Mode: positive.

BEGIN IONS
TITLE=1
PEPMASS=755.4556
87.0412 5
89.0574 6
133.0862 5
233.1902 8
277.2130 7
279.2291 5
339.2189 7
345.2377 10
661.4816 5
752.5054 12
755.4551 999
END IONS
Tentative composition C38H68NaO13+. This ion alone may not settle the call. Observed at 423 s.

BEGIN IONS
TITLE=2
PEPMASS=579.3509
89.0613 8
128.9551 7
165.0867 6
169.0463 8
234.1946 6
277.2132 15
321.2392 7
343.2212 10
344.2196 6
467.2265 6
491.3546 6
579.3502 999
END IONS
The ion is C30H52NaO9+. This ion alone may not settle the call. Observed at 430 s.

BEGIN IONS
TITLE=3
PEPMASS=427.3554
137.0950 75 C9H13O+
165.0904 999 C10H13O2+
166.0940 181
205.1215 66 C13H17O2+
303.1942 63
337.2039 71
338.2081 105
344.2216 74
353.1854 47
355.2167 118
356.2163 138
371.1857 48
END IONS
Tentative composition C29H47O2+. Confidence 0.59. Observed at 433 s.
Chance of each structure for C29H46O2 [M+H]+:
CC(C)=CCCC(C)=CCCC(C)CCCC1(C)CCc2c(C)c(O)c(C)c(C)c2O1, p=44%
CC(C)=CCCC(C)=CCCC(C)=CCCC(C)CCc1c(C)c(O)c(C)c(C)c1O, p=4%
something else, p=52%

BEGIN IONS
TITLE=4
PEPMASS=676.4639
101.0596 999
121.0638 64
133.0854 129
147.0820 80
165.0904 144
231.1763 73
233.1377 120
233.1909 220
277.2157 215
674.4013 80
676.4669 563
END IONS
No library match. No confident formula. By mass alone: 133.0854 C6H13O3+, 101.0596 C5H9O2+. Observed at 441 s.

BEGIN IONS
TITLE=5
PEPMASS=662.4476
84.0820 102
87.0434 908 C4H7O2+
89.0577 343
121.0640 221 C8H9O+
133.0857 240 C6H13O3+
147.0789 291
165.0900 250 C10H13O2+
177.1102 222
219.1216 209 C10H19O5+
233.1910 734
234.1942 114
277.2151 999 C18H29O2+
303.2315 96 C20H31O2+
321.2447 160 C23H31N+•
647.4350 162
662.4484 880 C34H64NO11+ precursor
END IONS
[M+NH4]+ of C34H60O11; a weak lead is CCCCCCCCc1ccc(OCCOCCOCCOCCOCCOCCOCCOCCOCCOC(C)=O)cc1 or something close to it. Confidence 0.52. Observed at 426 s.
Chance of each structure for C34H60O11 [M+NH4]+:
CCCCCCCCc1ccc(OCCOCCOCCOCCOCCOCCOCCOCCOCCOC(C)=O)cc1, p=22%
CC(=O)OCCOCCOCCOCCOCCOCCOCCOCCOCCOc1ccc(C(C)(C)CC(C)(C)C)cc1 (in silico), p=6%
something else, p=72%

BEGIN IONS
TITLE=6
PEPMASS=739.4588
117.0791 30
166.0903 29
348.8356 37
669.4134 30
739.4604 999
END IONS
Tentative composition C38H68NaO12+. This ion alone may not settle the call. Observed at 455 s.

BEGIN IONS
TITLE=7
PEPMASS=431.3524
109.0995 51
123.0828 51
151.0750 999 C9H11O2+
152.0786 64
177.0903 53 C11H13O2+
191.1069 56 C12H15O2+
217.1269 48
221.1152 58
429.3445 116
END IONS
C28H47O3+; most likely C28H46O3 as [M+H]+. No structure assigned. A better scan would help confirm this. Confidence 0.78. Observed at 441 s.
Chance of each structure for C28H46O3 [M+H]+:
Cc1c(O)cc2c(c1C)OC(C)(CCCC(C)CCCC(C)CCCC(C)C=O)CC2 (in silico), p=6%
Cc1c(O)cc2c(c1C)OC(C)(CCCC(C)CCCC(C)CCCC(C)C)CC2=O, p=3%
Cc1c(O)cc2c(c1C)OC(C)(CCCC(C)CCCC(C)CCC1OC1(C)C)CC2 (in silico), p=3%
something else, p=88%

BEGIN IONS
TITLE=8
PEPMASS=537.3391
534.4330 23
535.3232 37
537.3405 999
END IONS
The ion is C28H50NaO8+. This ion alone may not settle the call. Observed at 435 s.

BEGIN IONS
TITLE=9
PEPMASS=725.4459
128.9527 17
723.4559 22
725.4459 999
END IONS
Tentative composition C43H67O5P2+. A better scan would help confirm this. Observed at 441 s.

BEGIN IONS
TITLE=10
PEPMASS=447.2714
165.0900 377 C10H13O2+
166.0885 56
447.2705 999 C24H40NaO6+ precursor
END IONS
C24H40NaO6+; most likely C24H40O6 as [M+Na]+. No structure assigned. A better scan would help confirm this. Confidence 0.72. Observed at 438 s.
Chance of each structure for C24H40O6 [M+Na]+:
CC(=O)OCCOCCOCCOCCOc1ccc(C(C)(C)CC(C)(C)C)cc1 (in silico), p=11%
something else, p=89%

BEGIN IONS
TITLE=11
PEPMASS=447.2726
109.1001 30 C8H13+
137.0957 30 C9H13O+
165.0908 737 C10H13O2+
166.0938 116
447.2725 999 C24H40NaO6+ precursor
END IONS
C24H40NaO6+; most likely C24H40O6 as [M+Na]+. No structure assigned. A better scan would help confirm this. Confidence 0.72. Observed at 434 s.

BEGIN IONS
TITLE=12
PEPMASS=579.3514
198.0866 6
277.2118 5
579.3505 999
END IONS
C30H52NaO9+; most likely C30H52O9 as [M+Na]+. No structure assigned. This ion alone may not settle the call. Confidence 0.81. Observed at 428 s.

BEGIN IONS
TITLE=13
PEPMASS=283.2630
69.0695 534 C5H9+
79.0537 475 C6H7+
81.0699 708 C6H9+
83.0854 596 C6H11+
93.0693 849 C7H9+ (C11H26O2 lost)
95.0854 844 C7H11+ (C11H24O2 lost)
97.0644 642 C6H9O+ (C12H26O lost)
97.1009 767 C7H13+ (C11H22O2 lost)
107.0851 999 C8H11+ (C10H24O2 lost)
109.1007 534 C8H13+ (C10H22O2 lost)
111.0792 369 C7H11O+ (C11H24O lost)
111.1158 221 C8H15+ (C10H20O2 lost)
121.1006 919 C9H13+ (C9H22O2 lost)
125.0956 403 C8H13O+ (C10H22O lost)
135.1160 992 C10H15+ (C8H20O2 lost)
139.1110 343 C9H15O+ (C9H20O lost)
149.1306 618
153.1273 352 C10H17O+ (C8H18O lost)
163.1469 455
177.1626 290
191.1781 231
247.2424 257
END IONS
C18H35O2+; most likely C18H34O2 as [M+H]+. No structure assigned. Class: Fatty Acyls. Confidence 0.86. Observed at 419 s.

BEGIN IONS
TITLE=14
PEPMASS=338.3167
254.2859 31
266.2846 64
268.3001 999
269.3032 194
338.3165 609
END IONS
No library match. Tentative formulas, best first: C20H40N3O+ (score 0.54, explains 49%). If right, neutral C20H39N3O, [M+H]+. Observed at 411 s.

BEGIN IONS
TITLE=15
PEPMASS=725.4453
101.0601 7 C5H9O2+
121.0640 6 C8H9O+
277.2188 8
725.4448 999 C43H67O5P2+ precursor
END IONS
Tentative composition C43H67O5P2+. Confidence 0.84. Observed at 439 s.

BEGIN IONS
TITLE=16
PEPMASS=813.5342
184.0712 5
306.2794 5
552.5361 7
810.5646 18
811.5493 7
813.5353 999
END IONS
Tentative composition C42H78NaO13+. This ion alone may not settle the call. Observed at 459 s.

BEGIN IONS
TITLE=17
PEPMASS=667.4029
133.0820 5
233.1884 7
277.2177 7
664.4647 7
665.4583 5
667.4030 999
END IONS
The ion is C34H60NaO11+. This ion alone may not settle the call. Observed at 425 s.

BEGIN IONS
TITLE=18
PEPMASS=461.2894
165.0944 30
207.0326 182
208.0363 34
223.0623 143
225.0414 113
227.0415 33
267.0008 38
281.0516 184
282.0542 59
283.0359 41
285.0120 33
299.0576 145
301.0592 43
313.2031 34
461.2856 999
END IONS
Reads as siloxane background ion. Confidence 0.95. Observed at 454 s.

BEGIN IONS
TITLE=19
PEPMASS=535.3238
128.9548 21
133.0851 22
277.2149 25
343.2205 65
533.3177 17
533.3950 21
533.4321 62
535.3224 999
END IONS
The ion is C28H48NaO8+. A better scan would help confirm this. Observed at 433 s.

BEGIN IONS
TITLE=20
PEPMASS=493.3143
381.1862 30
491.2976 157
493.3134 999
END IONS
Tentative composition C26H46NaO7+. A better scan would help confirm this. Observed at 436 s.

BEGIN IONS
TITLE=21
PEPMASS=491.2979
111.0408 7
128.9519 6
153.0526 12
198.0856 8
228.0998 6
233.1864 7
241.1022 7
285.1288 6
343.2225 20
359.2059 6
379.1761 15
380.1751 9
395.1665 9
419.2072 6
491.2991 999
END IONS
Tentative composition C26H44NaO7+. Observed at 432 s.

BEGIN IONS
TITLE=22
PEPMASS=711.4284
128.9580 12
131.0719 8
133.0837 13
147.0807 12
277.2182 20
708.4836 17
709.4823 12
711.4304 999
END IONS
Tentative composition C36H64NaO12+. This ion alone may not settle the call. Observed at 426 s.

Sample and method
Source: Homo sapiens
Mass spectrometer: maXis
Preparation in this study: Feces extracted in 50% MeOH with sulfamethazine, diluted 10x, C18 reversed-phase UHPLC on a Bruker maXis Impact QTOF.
Material: feces
Clinical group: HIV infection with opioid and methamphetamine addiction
Treatment: no buffer
Method: C18 RP-UHPLC, Bruker maXis Impact
Extract: 50% methanol
Study: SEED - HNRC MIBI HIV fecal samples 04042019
